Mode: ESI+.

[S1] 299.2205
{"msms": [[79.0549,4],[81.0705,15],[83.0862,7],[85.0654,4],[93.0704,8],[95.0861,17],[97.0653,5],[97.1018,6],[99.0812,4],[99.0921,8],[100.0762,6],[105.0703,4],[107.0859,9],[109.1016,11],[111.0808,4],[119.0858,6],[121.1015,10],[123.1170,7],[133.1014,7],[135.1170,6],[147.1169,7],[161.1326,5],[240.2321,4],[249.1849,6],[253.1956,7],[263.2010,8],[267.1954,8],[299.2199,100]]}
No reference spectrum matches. No formula scored well. Neutral losses: CH4O to 267.1954, 2 H2O to 263.2010. Small ions: 135.1170 C10H15+, 123.1170 C9H15+, 111.0808 C7H11O+, 109.1016 C8H13+, 107.0859 C8H11+, 99.0921 C5H11N2+, 99.0812 C6H11O+, 97.1018 C7H13+, 97.0653 C6H9O+, 95.0861 C7H11+, 93.0704 C7H9+, 85.0654 C5H9O+, 83.0862 C6H11+, 81.0705 C6H9+, 79.0549 C6H7+. Retention time: 599 s.

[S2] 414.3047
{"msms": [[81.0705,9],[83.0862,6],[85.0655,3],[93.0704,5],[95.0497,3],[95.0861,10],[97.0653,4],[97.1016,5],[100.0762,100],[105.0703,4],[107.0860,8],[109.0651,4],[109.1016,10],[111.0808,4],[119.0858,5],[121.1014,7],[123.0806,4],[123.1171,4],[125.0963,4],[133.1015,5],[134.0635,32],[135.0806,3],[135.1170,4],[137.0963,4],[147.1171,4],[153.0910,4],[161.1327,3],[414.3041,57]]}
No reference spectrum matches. Formula candidates: C23H44NO3S+, score 0.62. Top candidate: [M+H]+ of C23H43NO3S. Under C23H44NO3S+: fragment formulas: 147.1171 C11H15+, 135.1170 C10H15+, 134.0635 C5H12NOS+, 123.1171 C9H15+, 119.0858 C9H11+, 109.1016 C8H13+, 107.0860 C8H11+, 105.0703 C8H9+, 100.0762 C5H10NO+, 97.1016 C7H13+, 97.0653 C6H9O+, 95.0861 C7H11+, 93.0704 C7H9+, 83.0862 C6H11+, 81.0705 C6H9+. Retention time: 599 s.

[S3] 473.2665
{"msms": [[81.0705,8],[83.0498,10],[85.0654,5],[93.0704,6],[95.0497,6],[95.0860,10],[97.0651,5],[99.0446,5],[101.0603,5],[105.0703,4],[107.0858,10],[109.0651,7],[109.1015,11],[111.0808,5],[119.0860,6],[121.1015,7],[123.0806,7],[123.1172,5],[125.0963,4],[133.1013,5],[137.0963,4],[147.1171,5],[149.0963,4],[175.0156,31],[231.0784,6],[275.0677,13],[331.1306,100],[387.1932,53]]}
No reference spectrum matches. Formula candidates: C24H42O7P+, score 0.39. Small ions: 119.0860 C9H11+, 109.1015 C8H13+, 109.0651 C7H9O+, 107.0858 C8H11+, 101.0603 C5H9O2+, 99.0446 C5H7O2+, 97.0651 C6H9O+, 95.0860 C7H11+, 95.0497 C6H7O+, 93.0704 C7H9+, 83.0498 C5H7O+, 81.0705 C6H9+. Retention time: 602 s.

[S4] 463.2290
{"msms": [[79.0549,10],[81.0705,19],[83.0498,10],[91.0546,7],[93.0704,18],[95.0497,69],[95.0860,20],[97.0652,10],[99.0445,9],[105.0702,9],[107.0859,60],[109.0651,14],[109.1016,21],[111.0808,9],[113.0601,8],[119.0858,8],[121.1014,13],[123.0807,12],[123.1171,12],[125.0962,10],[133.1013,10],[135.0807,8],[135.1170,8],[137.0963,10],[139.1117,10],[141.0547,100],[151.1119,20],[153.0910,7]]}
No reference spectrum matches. No formula scored well. Small ions: 151.1119 C10H15O+, 141.0547 C7H9O3+, 139.1117 C9H15O+, 135.1170 C10H15+, 125.0962 C8H13O+, 123.1171 C9H15+, 119.0858 C9H11+, 113.0601 C6H9O2+, 111.0808 C7H11O+, 109.1016 C8H13+, 109.0651 C7H9O+, 107.0859 C8H11+, 105.0702 C8H9+, 99.0445 C5H7O2+, 97.0652 C6H9O+, 95.0860 C7H11+, 95.0497 C6H7O+, 93.0704 C7H9+, 91.0546 C7H7+, 83.0498 C5H7O+, 81.0705 C6H9+, 79.0549 C6H7+. Retention time: 604 s.

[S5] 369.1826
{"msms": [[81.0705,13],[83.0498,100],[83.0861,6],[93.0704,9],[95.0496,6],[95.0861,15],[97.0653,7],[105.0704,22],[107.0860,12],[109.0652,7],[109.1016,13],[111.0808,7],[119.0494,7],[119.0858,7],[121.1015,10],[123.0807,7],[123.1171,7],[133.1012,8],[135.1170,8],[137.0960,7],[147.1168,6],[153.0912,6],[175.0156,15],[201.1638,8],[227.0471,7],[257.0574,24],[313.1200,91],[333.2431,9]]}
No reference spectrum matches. Formula candidates: C19H30O5P+, score 0.54. Top candidate: [M+H]+ of C19H29O5P. Under C19H30O5P+: fragments: 313.1200 C15H22O5P+, 257.0574 C11H14O5P+, 227.0471 C10H12O4P+, 201.1638 C15H21+, 175.0156 C6H8O4P+, 153.0912 C9H13O2+, 147.1168 C11H15+, 135.1170 C10H15+, 123.1171 C9H15+, 119.0858 C9H11+, 119.0494 C8H7O+, 111.0808 C7H11O+, 109.1016 C8H13+, 109.0652 C7H9O+, 107.0860 C8H11+, 105.0704 C8H9+, 97.0653 C6H9O+, 95.0861 C7H11+, 95.0496 C6H7O+, 93.0704 C7H9+, 83.0861 C6H11+, 83.0498 C5H7O+, 81.0705 C6H9+. Neutral losses: C4H8 to 313.1200. Retention time: 605 s.

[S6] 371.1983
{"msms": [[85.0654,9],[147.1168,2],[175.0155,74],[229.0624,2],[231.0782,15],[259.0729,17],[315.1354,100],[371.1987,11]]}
Ion formula probably C21H27N2O4+. Retention time: 605 s.
Fragment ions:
85.0654 = C5H9O+
259.0729 = C13H11N2O4+ (loss of C8H16)
315.1354 = C17H19N2O4+ (loss of C4H8)
371.1987 = C21H27N2O4+ precursor

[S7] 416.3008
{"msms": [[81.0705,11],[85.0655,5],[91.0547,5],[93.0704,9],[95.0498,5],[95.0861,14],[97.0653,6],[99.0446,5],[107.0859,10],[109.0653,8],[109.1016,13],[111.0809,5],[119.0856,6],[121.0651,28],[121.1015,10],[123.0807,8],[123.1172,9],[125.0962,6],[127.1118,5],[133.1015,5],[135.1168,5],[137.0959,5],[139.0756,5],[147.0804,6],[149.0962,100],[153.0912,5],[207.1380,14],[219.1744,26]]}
C22H42NO6+; most likely C22H38O6 as [M+NH4]+. No structure assigned. Retention time: 605 s.
Fragment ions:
81.0705 = C6H9+
85.0655 = C5H9O+
91.0547 = C7H7+
93.0704 = C7H9+
95.0498 = C6H7O+
95.0861 = C7H11+
97.0653 = C6H9O+
99.0446 = C5H7O2+
107.0859 = C8H11+
109.0653 = C7H9O+
109.1016 = C8H13+
111.0809 = C7H11O+
119.0856 = C9H11+
121.0651 = C8H9O+
123.1172 = C9H15+
125.0962 = C8H13O+
127.1118 = C8H15O+
135.1168 = C10H15+
139.0756 = C8H11O2+
147.0804 = C10H11O+
149.0962 = C10H13O+
153.0912 = C9H13O2+
207.1380 = C13H19O2+
219.1744 = C15H23O+ (loss of C7H19NO5)

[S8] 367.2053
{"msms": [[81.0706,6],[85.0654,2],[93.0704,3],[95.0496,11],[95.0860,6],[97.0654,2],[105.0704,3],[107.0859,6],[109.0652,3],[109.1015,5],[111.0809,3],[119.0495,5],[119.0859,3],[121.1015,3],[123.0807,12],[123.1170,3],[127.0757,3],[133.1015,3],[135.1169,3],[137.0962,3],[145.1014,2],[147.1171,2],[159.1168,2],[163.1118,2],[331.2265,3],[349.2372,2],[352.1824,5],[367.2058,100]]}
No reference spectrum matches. Formula candidates: C27H27O+, score 0.80; C19H31N2O3S+, score 0.17. Under C27H27O+: peaks explained: 163.1118 C11H15O+, 159.1168 C12H15+, 147.1171 C11H15+, 145.1014 C11H13+, 135.1169 C10H15+, 123.1170 C9H15+, 119.0859 C9H11+, 119.0495 C8H7O+, 111.0809 C7H11O+, 109.1015 C8H13+, 109.0652 C7H9O+, 107.0859 C8H11+, 105.0704 C8H9+, 97.0654 C6H9O+, 95.0860 C7H11+, 95.0496 C6H7O+, 93.0704 C7H9+, 85.0654 C5H9O+, 81.0706 C6H9+. Retention time: 606 s.

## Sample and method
Species named by the depositors: Lingulodinium
MS platform: Q Exactive
Preparation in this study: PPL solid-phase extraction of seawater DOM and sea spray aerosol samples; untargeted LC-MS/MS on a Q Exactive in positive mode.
Setting: coastal pier, red tide bloom
Material: sea spray aerosol (PPL extracted)
Method: positive mode
Project: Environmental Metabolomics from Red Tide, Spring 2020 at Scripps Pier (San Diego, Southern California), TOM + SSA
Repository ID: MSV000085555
